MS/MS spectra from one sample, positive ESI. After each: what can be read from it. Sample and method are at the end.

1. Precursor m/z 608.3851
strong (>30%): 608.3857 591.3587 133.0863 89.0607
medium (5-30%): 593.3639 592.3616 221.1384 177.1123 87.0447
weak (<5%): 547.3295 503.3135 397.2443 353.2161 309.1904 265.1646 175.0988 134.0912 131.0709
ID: Ion formula C26H58NO14+; adduct and structure open. This scan alone may not settle the call. Eluted at 262 s.

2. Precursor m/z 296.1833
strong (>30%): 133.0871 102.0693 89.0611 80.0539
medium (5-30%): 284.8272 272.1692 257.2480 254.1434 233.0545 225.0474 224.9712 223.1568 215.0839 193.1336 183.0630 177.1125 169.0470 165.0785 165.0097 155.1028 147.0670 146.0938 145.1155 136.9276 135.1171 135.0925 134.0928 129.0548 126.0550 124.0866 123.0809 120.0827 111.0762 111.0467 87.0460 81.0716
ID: Fragments with one fitting formula: 133.0871 C6H13O3+. Often a marker: 133.0871 (polyethylene glycol unit); isomers are possible. Eluted at 264 s.

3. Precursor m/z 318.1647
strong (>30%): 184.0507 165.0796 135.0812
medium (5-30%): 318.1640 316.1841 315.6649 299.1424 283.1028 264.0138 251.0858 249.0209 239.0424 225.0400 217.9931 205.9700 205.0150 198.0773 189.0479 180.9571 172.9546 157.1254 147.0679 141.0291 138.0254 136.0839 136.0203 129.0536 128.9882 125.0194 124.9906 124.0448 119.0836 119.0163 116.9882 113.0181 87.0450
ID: Fragments with one fitting formula: 135.0812 C9H11O+, 87.0450 C4H7O2+. Eluted at 265 s.

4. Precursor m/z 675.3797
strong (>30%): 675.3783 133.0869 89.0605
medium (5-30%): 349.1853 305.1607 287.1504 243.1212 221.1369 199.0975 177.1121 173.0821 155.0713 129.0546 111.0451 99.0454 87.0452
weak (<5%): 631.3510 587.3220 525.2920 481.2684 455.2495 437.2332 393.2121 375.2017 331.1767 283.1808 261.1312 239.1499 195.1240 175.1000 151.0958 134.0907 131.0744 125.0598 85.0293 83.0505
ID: Fragments with one fitting formula: 173.0821 C8H13O4+, 155.0713 C8H11O3+, 133.0869 C6H13O3+, 111.0451 C6H7O2+, 89.0605 C4H9O2+, 85.0293 C4H5O2+. Often a marker: 133.0869 (polyethylene glycol unit), 89.0605 (polyethylene glycol unit); isomers are possible. Eluted at 265 s.

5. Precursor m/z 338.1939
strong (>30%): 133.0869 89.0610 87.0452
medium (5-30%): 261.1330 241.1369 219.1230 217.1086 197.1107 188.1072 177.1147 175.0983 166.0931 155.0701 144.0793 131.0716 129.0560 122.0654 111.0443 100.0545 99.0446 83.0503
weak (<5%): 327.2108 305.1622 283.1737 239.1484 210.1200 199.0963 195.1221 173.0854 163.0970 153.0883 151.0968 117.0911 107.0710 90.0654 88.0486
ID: Fragments with one fitting formula: 133.0869 C6H13O3+, 131.0716 C6H11O3+, 129.0560 C6H9O3+, 99.0446 C5H7O2+, 87.0452 C4H7O2+. Often a marker: 133.0869 (polyethylene glycol unit); isomers are possible. Eluted at 266 s.

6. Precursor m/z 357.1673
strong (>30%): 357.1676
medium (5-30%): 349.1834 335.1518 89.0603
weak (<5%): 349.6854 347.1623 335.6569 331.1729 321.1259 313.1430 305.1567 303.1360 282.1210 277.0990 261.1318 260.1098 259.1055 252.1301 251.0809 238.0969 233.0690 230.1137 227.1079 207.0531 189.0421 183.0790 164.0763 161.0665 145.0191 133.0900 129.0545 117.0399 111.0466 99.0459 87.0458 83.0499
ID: Fragments with one fitting formula: 89.0603 C4H9O2+, 83.0499 C5H7O+. Often a marker: 89.0603 (polyethylene glycol unit); isomers are possible. Eluted at 266 s.

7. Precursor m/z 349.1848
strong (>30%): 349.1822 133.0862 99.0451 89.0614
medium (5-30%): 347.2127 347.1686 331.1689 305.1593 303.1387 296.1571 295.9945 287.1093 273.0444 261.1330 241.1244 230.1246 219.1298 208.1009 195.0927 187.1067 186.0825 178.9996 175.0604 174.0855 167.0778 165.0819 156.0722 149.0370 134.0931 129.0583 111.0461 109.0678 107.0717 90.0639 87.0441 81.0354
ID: Fragments with one fitting formula: 99.0451 C5H7O2+, 87.0441 C4H7O2+. Eluted at 267 s.

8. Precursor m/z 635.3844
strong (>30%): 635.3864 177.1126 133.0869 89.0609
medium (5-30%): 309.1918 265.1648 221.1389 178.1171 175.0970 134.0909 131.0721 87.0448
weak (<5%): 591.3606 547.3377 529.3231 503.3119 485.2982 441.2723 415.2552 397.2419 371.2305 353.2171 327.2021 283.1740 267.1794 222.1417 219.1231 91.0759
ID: [M+H]+ of C28H58O15; best candidate, uncertain: HO-PEG14-OH, OCCOCCOCCOCCOCCOCCOCCOCCOCCOCCOCCOCCOCCOCCO. Likely class: Organooxygen compounds. Eluted at 268 s.
Structure candidates for C28H58O15 [M+H]+, most likely first: HO-PEG14-OH, OCCOCCOCCOCCOCCOCCOCCOCCOCCOCCOCCOCCOCCOCCO (68%); something else (32%)
Fragment ions: 635.3864 = precursor; 309.1918 = C14H29O7+; 221.1389 = C10H21O5+; 177.1126 = C8H17O4+; 175.0970 = C8H15O4+; 133.0869 = C6H13O3+; 131.0721 = C6H11O3+; 89.0609 = C4H9O2+; 87.0448 = C4H7O2+

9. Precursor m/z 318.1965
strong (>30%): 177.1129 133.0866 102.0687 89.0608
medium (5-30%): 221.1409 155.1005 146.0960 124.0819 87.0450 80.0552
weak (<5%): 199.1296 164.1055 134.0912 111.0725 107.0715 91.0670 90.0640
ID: Fragments with one fitting formula: 89.0608 C4H9O2+, 87.0450 C4H7O2+. Often a marker: 89.0608 (polyethylene glycol unit); isomers are possible. Eluted at 268 s.

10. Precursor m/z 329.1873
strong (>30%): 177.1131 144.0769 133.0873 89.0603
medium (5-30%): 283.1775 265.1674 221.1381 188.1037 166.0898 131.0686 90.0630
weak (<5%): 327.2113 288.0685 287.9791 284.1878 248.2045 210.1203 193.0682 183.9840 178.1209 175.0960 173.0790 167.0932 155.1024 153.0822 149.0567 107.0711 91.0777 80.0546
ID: Fragments with one fitting formula: 133.0873 C6H13O3+, 89.0603 C4H9O2+. Often a marker: 133.0873 (polyethylene glycol unit), 89.0603 (polyethylene glycol unit); isomers are possible. Eluted at 268 s.

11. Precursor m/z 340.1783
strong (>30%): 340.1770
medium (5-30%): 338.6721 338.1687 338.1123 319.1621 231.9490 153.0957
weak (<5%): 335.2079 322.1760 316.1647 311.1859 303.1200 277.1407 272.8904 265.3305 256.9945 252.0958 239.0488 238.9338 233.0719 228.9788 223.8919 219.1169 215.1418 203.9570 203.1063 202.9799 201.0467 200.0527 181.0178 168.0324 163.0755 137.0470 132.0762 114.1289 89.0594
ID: Fragments with one fitting formula: 137.0470 C5H5N4O+, 114.1289 C7H16N+. Eluted at 270 s.

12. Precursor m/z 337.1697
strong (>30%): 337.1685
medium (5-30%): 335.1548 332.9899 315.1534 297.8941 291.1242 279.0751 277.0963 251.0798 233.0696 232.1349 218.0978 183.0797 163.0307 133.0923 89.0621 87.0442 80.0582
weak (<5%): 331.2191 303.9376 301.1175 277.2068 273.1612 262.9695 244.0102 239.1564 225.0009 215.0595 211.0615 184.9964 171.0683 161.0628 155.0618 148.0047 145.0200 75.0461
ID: Fragments with one fitting formula: 155.0618 C10H7N2+, 87.0442 C4H7O2+. Eluted at 270 s.

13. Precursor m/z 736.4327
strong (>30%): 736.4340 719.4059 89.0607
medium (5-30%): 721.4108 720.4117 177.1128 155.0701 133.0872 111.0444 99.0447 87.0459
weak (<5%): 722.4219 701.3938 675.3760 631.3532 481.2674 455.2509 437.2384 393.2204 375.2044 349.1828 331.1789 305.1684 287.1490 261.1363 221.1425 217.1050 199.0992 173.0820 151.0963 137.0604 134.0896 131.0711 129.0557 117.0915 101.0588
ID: Best ion formula, uncertain: C32H66NO17+. Eluted at 271 s.

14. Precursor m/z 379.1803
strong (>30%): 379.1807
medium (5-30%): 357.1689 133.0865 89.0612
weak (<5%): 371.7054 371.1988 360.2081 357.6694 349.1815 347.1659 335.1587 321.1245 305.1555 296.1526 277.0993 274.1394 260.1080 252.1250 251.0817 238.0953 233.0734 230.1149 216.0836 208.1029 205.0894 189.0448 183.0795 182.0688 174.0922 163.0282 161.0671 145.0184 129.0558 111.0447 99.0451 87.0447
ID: Fragments with one fitting formula: 133.0865 C6H13O3+, 129.0558 C6H9O3+, 111.0447 C6H7O2+, 99.0451 C5H7O2+, 87.0447 C4H7O2+. Often a marker: 133.0865 (polyethylene glycol unit); isomers are possible. Eluted at 271 s.

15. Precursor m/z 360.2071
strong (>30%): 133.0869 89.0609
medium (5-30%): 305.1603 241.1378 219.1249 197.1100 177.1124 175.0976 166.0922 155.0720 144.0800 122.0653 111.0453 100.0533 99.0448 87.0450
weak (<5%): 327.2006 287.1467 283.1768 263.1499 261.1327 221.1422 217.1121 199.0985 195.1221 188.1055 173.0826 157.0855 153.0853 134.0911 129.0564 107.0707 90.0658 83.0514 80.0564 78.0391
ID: Fragments with one fitting formula: 133.0869 C6H13O3+, 111.0453 C6H7O2+, 99.0448 C5H7O2+, 87.0450 C4H7O2+. Often a marker: 133.0869 (polyethylene glycol unit); isomers are possible. Eluted at 272 s.

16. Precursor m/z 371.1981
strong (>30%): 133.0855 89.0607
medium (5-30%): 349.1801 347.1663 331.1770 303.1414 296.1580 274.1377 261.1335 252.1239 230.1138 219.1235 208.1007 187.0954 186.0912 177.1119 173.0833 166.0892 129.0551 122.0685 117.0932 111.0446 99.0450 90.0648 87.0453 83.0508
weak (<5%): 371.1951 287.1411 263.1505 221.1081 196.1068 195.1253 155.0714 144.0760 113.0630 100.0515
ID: Fragments with one fitting formula: 173.0833 C9H9N4+, 129.0551 C6H9O3+, 111.0446 C6H7O2+, 99.0450 C5H7O2+, 89.0607 C4H9O2+. Often a marker: 89.0607 (polyethylene glycol unit); isomers are possible. Eluted at 272 s.

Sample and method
Organism: Mus musculus
MS platform: maXis 4G
Preparation in this study: Plasma extracted with 100% methanol, lyophilized, resuspended in 50:50 methanol:water; undiluted and 10x dilution injected; LC-MS/MS on maXis 4G qTOF.
This injection: setting: specific-pathogen-free; extract: methanol; material: portal vein blood plasma; dose: undiluted
Project: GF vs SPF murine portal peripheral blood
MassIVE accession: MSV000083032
